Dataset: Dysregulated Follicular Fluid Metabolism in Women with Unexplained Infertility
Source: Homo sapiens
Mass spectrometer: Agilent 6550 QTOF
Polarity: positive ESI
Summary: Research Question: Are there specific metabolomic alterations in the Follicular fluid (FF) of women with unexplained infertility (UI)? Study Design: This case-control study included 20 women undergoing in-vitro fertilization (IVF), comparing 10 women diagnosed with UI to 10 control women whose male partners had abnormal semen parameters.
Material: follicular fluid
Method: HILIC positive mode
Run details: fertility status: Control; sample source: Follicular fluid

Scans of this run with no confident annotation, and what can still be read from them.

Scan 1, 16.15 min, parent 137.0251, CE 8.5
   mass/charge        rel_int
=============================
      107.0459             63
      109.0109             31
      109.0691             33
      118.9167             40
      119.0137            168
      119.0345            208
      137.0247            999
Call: Precursor loses H2O to 119.0137.

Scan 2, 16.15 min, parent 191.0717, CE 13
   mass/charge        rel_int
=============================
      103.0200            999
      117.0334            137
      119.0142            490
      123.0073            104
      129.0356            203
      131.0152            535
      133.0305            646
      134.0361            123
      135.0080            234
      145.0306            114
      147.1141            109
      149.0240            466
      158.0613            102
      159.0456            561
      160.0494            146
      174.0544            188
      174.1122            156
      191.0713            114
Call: Precursor loses CH4O to 159.0456, C3H6 to 149.0240, C2H6O to 145.0306. Tentative formulas, best first: C8H15O3S+ (score 0.59, explains 45%). If C8H15O3S+: fragments: 159.0456 C7H11O2S+, 145.0306 C6H9O2S+, 133.0305 C5H9O2S+, 131.0152 C5H7O2S+, 129.0356 C6H9OS+, 119.0142 C4H7O2S+, 103.0200 C4H7OS+.

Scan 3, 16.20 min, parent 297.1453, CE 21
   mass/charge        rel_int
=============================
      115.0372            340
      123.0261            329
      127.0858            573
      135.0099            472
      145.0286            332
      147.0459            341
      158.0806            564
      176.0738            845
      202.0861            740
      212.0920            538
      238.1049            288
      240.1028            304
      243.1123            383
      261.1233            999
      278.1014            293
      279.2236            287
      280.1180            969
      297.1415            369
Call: Precursor loses NH3 to 280.1180, 2 H2O to 261.1233, 3 H2O to 243.1123.

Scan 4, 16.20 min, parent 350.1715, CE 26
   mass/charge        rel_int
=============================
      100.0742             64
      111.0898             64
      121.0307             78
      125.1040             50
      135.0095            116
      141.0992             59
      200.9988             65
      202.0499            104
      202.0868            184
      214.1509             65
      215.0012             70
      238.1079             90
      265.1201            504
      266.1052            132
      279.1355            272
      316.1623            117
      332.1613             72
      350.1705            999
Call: Precursor loses H2O to 332.1613. By mass alone: 100.0742 C5H10NO+.

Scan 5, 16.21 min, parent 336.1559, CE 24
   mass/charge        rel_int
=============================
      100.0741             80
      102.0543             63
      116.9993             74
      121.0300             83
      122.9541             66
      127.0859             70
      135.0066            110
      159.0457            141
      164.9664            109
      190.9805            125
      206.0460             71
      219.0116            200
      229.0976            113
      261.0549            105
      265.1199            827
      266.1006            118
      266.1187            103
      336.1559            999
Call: By mass alone: 102.0543 C4H8NO2+.

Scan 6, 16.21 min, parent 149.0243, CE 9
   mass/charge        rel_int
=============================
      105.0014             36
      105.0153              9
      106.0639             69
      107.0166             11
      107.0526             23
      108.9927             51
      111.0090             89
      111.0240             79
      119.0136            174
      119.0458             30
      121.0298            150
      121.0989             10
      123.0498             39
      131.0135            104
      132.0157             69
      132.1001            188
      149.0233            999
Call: Precursor loses H2O to 131.0135, CO to 121.0298, CH2O to 119.0136.

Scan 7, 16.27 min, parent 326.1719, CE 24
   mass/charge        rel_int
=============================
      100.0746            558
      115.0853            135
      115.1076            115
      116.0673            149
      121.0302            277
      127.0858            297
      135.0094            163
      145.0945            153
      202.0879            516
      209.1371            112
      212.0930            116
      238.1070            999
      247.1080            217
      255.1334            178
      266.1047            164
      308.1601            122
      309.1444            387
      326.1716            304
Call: Precursor loses NH3 to 309.1444, H2O to 308.1601. By mass alone: 115.0853 C5H11N2O+, 100.0746 C5H10NO+.

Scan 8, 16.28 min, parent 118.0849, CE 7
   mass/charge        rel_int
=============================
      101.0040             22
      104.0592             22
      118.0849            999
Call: The ion is C5H12NO2+. This scan alone may not settle the call.
